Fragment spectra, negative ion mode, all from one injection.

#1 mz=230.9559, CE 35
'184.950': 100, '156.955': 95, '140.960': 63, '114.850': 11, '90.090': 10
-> Reads as inorganic or metal-containing ion. A better scan would help confirm this. It comes off at 12.3 min.

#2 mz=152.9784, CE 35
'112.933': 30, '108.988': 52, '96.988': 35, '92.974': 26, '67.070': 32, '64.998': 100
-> Reads as inorganic or metal-containing ion. A better scan would help confirm this. It comes off at 12.3 min.

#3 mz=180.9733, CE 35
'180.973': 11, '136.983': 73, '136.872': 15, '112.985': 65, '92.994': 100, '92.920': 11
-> Reads as inorganic or metal-containing ion. It comes off at 12.3 min.

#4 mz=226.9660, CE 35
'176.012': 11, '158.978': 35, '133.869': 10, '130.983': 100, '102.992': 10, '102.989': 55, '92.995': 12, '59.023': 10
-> Reads as inorganic or metal-containing ion. A better scan would help confirm this. It comes off at 12.3 min.

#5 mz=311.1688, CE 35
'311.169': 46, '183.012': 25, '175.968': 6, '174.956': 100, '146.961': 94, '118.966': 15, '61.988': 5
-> Best ion formula, uncertain: C17H27O3S-. This spectrum alone may not be enough to confirm it. Some main peaks are unassigned, so the spectrum may be mixed. The spectrum may be mixed. It comes off at 12.3 min.

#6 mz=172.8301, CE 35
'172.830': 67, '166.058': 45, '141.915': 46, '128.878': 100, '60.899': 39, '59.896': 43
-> Reads as inorganic or metal-containing ion. The spectrum may be mixed. It comes off at 12.3 min.

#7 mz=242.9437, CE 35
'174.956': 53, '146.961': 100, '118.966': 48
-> Reads as inorganic or metal-containing ion. It comes off at 12.4 min.

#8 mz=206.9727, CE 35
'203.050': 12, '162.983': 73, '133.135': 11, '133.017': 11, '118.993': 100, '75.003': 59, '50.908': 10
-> Mass differences fit CO2 to 162.983. It comes off at 12.3 min.

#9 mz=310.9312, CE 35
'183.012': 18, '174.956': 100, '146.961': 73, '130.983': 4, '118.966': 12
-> Reads as inorganic or metal-containing ion. It comes off at 12.3 min.

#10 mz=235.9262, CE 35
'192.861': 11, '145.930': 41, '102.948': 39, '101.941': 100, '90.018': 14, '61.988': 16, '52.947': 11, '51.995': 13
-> Reads as inorganic or metal-containing ion. It comes off at 12.3 min.

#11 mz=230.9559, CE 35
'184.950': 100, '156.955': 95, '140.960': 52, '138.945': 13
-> Reads as inorganic or metal-containing ion. A better scan would help confirm this. It comes off at 12.4 min.

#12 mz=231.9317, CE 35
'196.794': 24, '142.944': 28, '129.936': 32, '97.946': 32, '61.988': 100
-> Reads as inorganic or metal-containing ion. It comes off at 12.3 min.

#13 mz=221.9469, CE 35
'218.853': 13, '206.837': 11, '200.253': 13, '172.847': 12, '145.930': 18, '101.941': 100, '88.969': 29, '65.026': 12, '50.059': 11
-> Reads as metal adduct ion. It comes off at 12.4 min.

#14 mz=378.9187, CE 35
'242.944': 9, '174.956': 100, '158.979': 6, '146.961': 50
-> Reads as inorganic or metal-containing ion. A better scan would help confirm this. It comes off at 12.3 min.

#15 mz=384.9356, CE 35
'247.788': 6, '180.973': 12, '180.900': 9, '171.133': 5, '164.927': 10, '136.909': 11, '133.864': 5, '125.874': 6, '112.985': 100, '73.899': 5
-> Probably not a sample metabolite as such: salt cluster ion, C6O6F9Na2-. It comes off at 12.4 min.

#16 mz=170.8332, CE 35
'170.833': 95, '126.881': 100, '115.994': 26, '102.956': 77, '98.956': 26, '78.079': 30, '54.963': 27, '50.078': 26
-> Reads as inorganic or metal-containing ion. It comes off at 12.3 min.

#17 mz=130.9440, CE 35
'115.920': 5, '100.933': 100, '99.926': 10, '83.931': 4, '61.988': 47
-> Reads as inorganic or metal-containing ion. It comes off at 12.3 min.

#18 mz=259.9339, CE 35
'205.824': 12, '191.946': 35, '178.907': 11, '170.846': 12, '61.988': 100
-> Reads as inorganic or metal-containing ion. It comes off at 12.3 min.

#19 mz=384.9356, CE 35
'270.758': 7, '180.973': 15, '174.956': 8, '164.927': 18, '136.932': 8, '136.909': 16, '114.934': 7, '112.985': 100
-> Probably not a sample metabolite as such: salt cluster ion, C6O6F9Na2-. It comes off at 12.3 min.

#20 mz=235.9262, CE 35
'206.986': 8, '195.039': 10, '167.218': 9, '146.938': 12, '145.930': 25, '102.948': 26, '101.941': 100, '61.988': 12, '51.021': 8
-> Reads as inorganic or metal-containing ion. It comes off at 12.4 min.

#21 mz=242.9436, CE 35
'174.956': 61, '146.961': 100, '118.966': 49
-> Reads as inorganic or metal-containing ion. A better scan would help confirm this. It comes off at 12.3 min.

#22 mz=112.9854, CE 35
'68.995': 100 "CF3- (CO2 lost)"
-> Tentatively Trifluoroacetic acid, O=C(O)C(F)(F)F (C2HF3O2, [M-H]-). Class: Carboxylic acids and derivatives. It comes off at 12.4 min.
Possible structures for C2HF3O2 [M-H]- (probability): Trifluoroacetic acid, O=C(O)C(F)(F)F 60% | none of these 40%

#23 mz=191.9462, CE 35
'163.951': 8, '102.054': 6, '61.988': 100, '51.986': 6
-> Reads as inorganic or metal-containing ion. A better scan would help confirm this. It comes off at 12.3 min.

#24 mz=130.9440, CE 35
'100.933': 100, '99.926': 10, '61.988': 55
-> Reads as inorganic or metal-containing ion. It comes off at 12.4 min.

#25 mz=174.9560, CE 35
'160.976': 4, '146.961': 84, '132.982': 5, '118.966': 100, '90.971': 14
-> Probably not a sample metabolite as such: calcium adduct ion, CaC3H3O6-. It comes off at 12.3 min.

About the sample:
Sample origin: Vibrio cholerae
Mass spectrometer: Thermo Fusion Orbitrap
Method: rp neg
Material: bacterial cells
Genotype: wild type
Strain: N16961 background
Sample: sample source: Bacterial origin
Dataset: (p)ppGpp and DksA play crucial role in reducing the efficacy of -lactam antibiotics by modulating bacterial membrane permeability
